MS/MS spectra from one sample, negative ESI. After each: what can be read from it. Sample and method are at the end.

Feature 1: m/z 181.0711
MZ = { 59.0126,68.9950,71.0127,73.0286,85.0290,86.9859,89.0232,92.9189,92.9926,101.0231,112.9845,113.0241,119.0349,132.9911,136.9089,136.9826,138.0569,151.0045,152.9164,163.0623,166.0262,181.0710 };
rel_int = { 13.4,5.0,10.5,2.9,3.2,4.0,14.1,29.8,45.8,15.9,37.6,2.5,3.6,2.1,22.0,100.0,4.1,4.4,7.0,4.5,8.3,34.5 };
The ion is C6H13O6-. This scan alone may not settle the call. Some main peaks are unassigned, so the spectrum may be mixed. The spectrum may be mixed. Elutes at 4.1 min. Collision energy 40.

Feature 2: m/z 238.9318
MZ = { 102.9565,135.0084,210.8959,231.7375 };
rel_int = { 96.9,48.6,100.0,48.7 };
Likely inorganic or metal-containing ion. Confidence 0.65. The spectrum may be mixed. Elutes at 4.1 min. Collision energy 40.

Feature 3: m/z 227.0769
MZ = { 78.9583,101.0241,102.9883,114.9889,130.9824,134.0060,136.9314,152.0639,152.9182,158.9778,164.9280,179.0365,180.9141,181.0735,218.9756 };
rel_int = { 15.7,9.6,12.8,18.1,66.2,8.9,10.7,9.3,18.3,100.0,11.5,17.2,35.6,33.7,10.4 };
Likely metal adduct ion. Confidence 0.51. The spectrum may be mixed. Elutes at 4.1 min. Collision energy 40.

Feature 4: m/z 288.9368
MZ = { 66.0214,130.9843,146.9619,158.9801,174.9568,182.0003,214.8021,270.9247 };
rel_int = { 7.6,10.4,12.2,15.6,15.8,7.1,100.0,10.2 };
Likely inorganic or metal-containing ion. Confidence 0.65. Elutes at 4.1 min. Collision energy 40.

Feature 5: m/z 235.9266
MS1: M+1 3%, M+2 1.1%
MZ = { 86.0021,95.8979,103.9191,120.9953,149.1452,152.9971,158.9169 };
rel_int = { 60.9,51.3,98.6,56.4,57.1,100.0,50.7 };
Likely inorganic or metal-containing ion. This scan alone may not settle the call. Confidence 0.78. Elutes at 4.1 min. Collision energy 40.

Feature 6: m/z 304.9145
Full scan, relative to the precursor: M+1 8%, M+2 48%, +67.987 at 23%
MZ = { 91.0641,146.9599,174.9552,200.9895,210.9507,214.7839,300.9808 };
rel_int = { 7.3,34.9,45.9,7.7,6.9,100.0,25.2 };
Likely inorganic or metal-containing ion. Confidence 0.80. Elutes at 4.1 min. Collision energy 40.

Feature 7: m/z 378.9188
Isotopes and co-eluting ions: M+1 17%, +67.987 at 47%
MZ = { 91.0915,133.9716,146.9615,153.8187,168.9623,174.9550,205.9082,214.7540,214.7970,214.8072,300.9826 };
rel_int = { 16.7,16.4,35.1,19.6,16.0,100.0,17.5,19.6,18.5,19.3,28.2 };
Likely inorganic or metal-containing ion. Confidence 0.65. Elutes at 4.1 min. Collision energy 40.

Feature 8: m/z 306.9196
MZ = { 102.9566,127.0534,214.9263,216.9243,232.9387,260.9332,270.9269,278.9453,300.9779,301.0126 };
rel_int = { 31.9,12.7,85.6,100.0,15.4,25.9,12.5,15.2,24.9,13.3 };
Likely inorganic or metal-containing ion. This scan alone may not settle the call. Confidence 0.78. The spectrum may be mixed. Elutes at 4.1 min. Collision energy 40.

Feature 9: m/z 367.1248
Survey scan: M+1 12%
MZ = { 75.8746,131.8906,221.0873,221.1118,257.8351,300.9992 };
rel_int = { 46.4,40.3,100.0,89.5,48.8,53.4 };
Best ion formula, uncertain: C14H23O11-. This scan alone may not settle the call. Some main peaks are unassigned, so the spectrum may be mixed. Elutes at 4.1 min. Collision energy 40.

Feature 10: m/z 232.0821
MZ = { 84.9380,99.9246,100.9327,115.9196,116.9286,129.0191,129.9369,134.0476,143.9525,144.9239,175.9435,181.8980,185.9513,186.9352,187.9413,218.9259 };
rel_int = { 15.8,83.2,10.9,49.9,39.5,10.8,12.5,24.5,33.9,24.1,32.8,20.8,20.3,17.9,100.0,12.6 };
Likely inorganic or metal-containing ion. Confidence 0.80. The spectrum may be mixed. Elutes at 4.1 min. Collision energy 40.

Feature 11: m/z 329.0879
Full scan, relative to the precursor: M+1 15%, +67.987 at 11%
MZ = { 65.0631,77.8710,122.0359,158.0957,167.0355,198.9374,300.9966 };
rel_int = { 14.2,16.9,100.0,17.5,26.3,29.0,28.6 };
Best ion formula, uncertain: C14H17O9-. This scan alone may not settle the call. Elutes at 4.1 min. Collision energy 40.

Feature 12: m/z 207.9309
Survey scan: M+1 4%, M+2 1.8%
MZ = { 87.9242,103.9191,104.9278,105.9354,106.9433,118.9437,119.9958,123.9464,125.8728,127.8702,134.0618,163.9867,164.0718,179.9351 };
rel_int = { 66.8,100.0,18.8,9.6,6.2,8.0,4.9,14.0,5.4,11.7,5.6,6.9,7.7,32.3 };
Likely inorganic or metal-containing ion. Confidence 0.80. Elutes at 4.1 min. Collision energy 40.

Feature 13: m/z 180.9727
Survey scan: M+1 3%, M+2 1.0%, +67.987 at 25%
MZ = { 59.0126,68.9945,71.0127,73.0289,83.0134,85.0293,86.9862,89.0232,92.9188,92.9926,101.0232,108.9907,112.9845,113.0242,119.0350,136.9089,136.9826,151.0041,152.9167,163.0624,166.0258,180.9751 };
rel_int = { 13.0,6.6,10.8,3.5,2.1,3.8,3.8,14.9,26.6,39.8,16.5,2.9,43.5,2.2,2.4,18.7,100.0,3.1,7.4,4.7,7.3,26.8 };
Likely inorganic or metal-containing ion. Confidence 0.80. Elutes at 4.1 min. Collision energy 40.

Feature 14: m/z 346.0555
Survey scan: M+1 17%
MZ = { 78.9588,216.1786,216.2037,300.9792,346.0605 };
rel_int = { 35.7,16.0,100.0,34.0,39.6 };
Best ion formula, uncertain: C10H13N5O7P-. This scan alone may not settle the call. Some main peaks are unassigned, so the spectrum may be mixed. Elutes at 4.2 min. Collision energy 40.

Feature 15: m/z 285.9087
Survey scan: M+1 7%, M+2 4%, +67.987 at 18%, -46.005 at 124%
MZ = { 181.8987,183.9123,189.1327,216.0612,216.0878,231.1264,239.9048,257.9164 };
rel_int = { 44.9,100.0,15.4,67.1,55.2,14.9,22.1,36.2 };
Likely inorganic or metal-containing ion. This scan alone may not settle the call. Confidence 0.78. Elutes at 4.2 min. Collision energy 40.

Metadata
Sample origin: Triticum aestivum
Mass spectrometer: Thermo Q Exactive HF-X Orbitrap
Study design: Two high-quality wheat cultivars with different processing quality were compared by untargeted metabolomics of mature grains. The design compares cultivar ZM7698 with ZM22 (the control), with six replicates each, in positive and negative ionisation modes.
Strain: Zhengmai 7698
Extract: 80% methanol
Method: negative polarity, C18
Material: grain
Run details: cultivar: ZM7698
Dataset: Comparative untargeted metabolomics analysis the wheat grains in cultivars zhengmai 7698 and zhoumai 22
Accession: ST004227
